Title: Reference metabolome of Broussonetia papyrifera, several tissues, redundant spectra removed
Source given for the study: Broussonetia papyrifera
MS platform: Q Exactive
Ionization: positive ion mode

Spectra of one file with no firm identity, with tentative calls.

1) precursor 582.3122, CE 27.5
55.055 ... 8 C4H7+; 60.045 ... 40 C2H6NO+; 67.055 ... 12 C5H7+; 68.050 ... 8 C4H6N+; 73.029 ... 19 C3H5O2+; 75.045 ... 11 C3H7O2+; 79.055 ... 7 C6H7+; 80.050 ... 16 C5H6N+; 81.071 ... 13 C6H9+; 93.070 ... 9 C7H9+; 94.066 ... 9 C6H8N+; 97.065 ... 8 C6H9O+; 115.039 ... 8 C5H7O3+; 132.066 ... 34 C5H10NO3+; 161.045 ... 26 C6H9O5+; 260.201 ... 14 C17H26NO+; 262.216 ... 8 C17H28NO+; 266.211 ... 8; 290.211 ... 22; 308.221 ... 9; 326.233 ... 23 C18H32NO4+; 344.243 ... 42 C18H34NO5+; 362.254 ... 20; 412.233 ... 11; 426.249 ... 8; 444.260 ... 46 C22H38NO8+; 462.270 ... 100 C22H40NO9+; 582.312 ... 91 C26H48NO13+ precursor
ID: Tentative composition C26H48NO13+.

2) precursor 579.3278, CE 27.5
56.050 ... 4 C3H6N+; 70.066 ... 2; 84.081 ... 57 C5H10N+; 91.055 ... 13 C7H7+; 110.097 ... 2; 119.049 ... 33 C8H7O+; 126.092 ... 2; 147.044 ... 100 C9H7O2+; 278.212 ... 2; 296.223 ... 2; 337.249 ... 4; 355.259 ... 25 C19H35N2O4+; 373.270 ... 4; 397.271 ... 3; 415.280 ... 2; 433.291 ... 4; 501.297 ... 7 C28H41N2O6+; 519.308 ... 4; 561.317 ... 15 C30H45N2O8+; 579.328 ... 86 C30H47N2O9+ precursor
ID: C30H47N2O9+; most likely C30H46N2O9 as [M+H]+. No structure assigned.

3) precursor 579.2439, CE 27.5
55.055 ... 7 C4H7+; 67.055 ... 13 C5H7+; 79.055 ... 13 C6H7+; 81.034 ... 22 C5H5O+; 81.071 ... 14 C6H9+; 91.055 ... 12 C7H7+; 93.070 ... 12 C7H9+; 95.050 ... 7 C6H7O+; 95.086 ... 7 C7H11+; 105.070 ... 12 C8H9+; 107.086 ... 7 C8H11+; 119.086 ... 9 C9H11+; 121.101 ... 8 C9H13+; 131.085 ... 5 C10H11+; 133.102 ... 6 C10H13+; 147.117 ... 7 C11H15+; 159.044 ... 6 C10H7O2+; 163.039 ... 17 C9H7O3+; 173.024 ... 12; 187.039 ... 10 C11H7O3+; 199.039 ... 7 C12H7O3+; 213.054 ... 10 C13H9O3+; 267.138 ... 23 C18H19O2+; 311.128 ... 10 C19H19O4+; 311.165 ... 7 C20H23O3+; 337.143 ... 5; 355.154 ... 100 C21H23O5+; 387.180 ... 5
ID: Tentative composition C29H39O12+.

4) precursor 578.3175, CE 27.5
57.034 ... 4 C3H5O+; 60.045 ... 16 C2H6NO+; 67.055 ... 6 C5H7+; 69.034 ... 16 C4H5O+; 73.029 ... 4 C3H5O2+; 80.050 ... 6 C5H6N+; 81.034 ... 14 C5H5O+; 81.071 ... 6 C6H9+; 84.082 ... 4 C5H10N+; 85.029 ... 21 C4H5O2+; 87.008 ... 4 C3H3O3+; 91.055 ... 3 C7H7+; 94.066 ... 6 C6H8N+; 95.086 ... 5 C7H11+; 97.029 ... 10 C5H5O2+; 99.045 ... 5 C5H7O2+; 109.029 ... 12 C6H5O2+; 127.039 ... 14 C6H7O3+; 132.066 ... 5 C5H10NO3+; 256.227 ... 4 C15H30NO2+; 276.234 ... 3 C18H30NO+; 294.243 ... 4 C18H32NO2+; 312.253 ... 13 C18H34NO3+; 330.264 ... 79 C18H36NO4+; 384.116 ... 6 C13H22NO12+; 402.126 ... 3; 534.328 ... 23 C26H48NO10+; 578.317 ... 100 C27H48NO12+ precursor
ID: Tentative composition C27H48NO12+.

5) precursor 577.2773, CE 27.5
55.055 ... 10 C4H7+; 67.055 ... 46 C5H7+; 69.071 ... 11 C5H9+; 79.055 ... 39 C6H7+; 81.034 ... 13 C5H5O+; 81.071 ... 50 C6H9+; 91.055 ... 22 C7H7+; 93.071 ... 46 C7H9+; 95.086 ... 40 C7H11+; 98.985 ... 100 H4O4P+; 105.070 ... 16 C8H9+; 107.086 ... 33 C8H11+; 109.102 ... 17 C8H13+; 119.086 ... 14 C9H11+; 121.102 ... 26 C9H13+; 131.086 ... 15 C10H11+; 133.101 ... 12 C10H13+; 135.117 ... 20 C10H15+; 145.101 ... 11 C11H13+; 149.133 ... 19 C11H17+; 155.010 ... 96 C3H8O5P+; 159.117 ... 11 C12H15+; 173.133 ... 10 C13H17+; 243.211 ... 23 C18H27+; 261.221 ... 54 C18H29O+; 317.063 ... 14 C9H18O10P+; 317.247 ... 11; 335.258 ... 79 C21H35O3+
ID: Tentative composition C27H46O11P+.

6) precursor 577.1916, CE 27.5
137.023 ... 6 C7H5O3+; 233.081 ... 7 C13H13O4+; 257.045 ... 15 C14H9O5+; 269.044 ... 7 C15H9O5+; 286.047 ... 8 C15H10O6+•; 287.055 ... 8; 299.055 ... 24 C16H11O6+; 309.077 ... 5 C18H13O5+; 311.056 ... 5 C17H11O6+; 329.066 ... 5 C17H13O7+; 383.113 ... 54 C21H19O7+; 395.113 ... 30 C22H19O7+; 396.120 ... 10; 401.123 ... 66 C21H21O8+; 407.111 ... 7; 409.128 ... 10; 425.123 ... 59; 427.138 ... 8; 435.147 ... 9; 449.123 ... 11; 455.135 ... 7 C24H23O9+; 457.149 ... 25 C24H25O9+; 463.139 ... 5 C26H23O8+; 491.133 ... 6; 509.144 ... 9; 541.172 ... 11 C28H29O11+; 559.181 ... 35 C28H31O12+; 577.193 ... 100 C28H33O13+ precursor
ID: C28H33O13+; most likely C28H32O13 as [M+H]+. No structure assigned.

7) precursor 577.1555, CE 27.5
84.080 ... 4; 119.050 ... 2; 147.044 ... 5 C9H7O2+; 153.018 ... 41 C7H5O4+; 187.076 ... 12 C12H11O2+; 189.055 ... 8 C11H9O3+; 282.052 ... 9; 283.061 ... 3; 311.055 ... 24 C17H11O6+; 311.091 ... 2; 323.057 ... 2; 339.086 ... 26 C19H15O6+; 351.086 ... 2; 381.098 ... 3; 383.112 ... 100; 401.123 ... 53 C21H21O8+; 559.143 ... 21
ID: C27H29O14+; most likely C27H28O14 as [M+H]+. No structure assigned.

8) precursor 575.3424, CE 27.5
55.055 ... 22 C4H7+; 57.034 ... 26 C3H5O+; 61.029 ... 24 C2H5O2+; 67.055 ... 64 C5H7+; 69.034 ... 73 C4H5O+; 69.071 ... 23 C5H9+; 79.055 ... 37 C6H7+; 81.034 ... 73 C5H5O+; 81.071 ... 100 C6H9+; 83.050 ... 32 C5H7O+; 85.029 ... 75 C4H5O2+; 91.055 ... 38 C7H7+; 93.070 ... 63 C7H9+; 95.086 ... 41 C7H11+; 97.029 ... 71 C5H5O2+; 99.045 ... 22 C5H7O2+; 105.070 ... 25 C8H9+; 107.086 ... 35 C8H11+; 109.029 ... 31 C6H5O2+; 127.039 ... 51 C6H7O3+; 149.133 ... 35 C11H17+; 159.117 ... 27 C12H15+; 183.066 ... 20 C9H11O4+; 195.138 ... 37 C12H19O2+; 269.175 ... 66 C15H25O4+; 339.180 ... 21 C18H27O6+; 395.207 ... 30; 413.217 ... 71 C21H33O8+
ID: Tentative composition C29H51O11+.
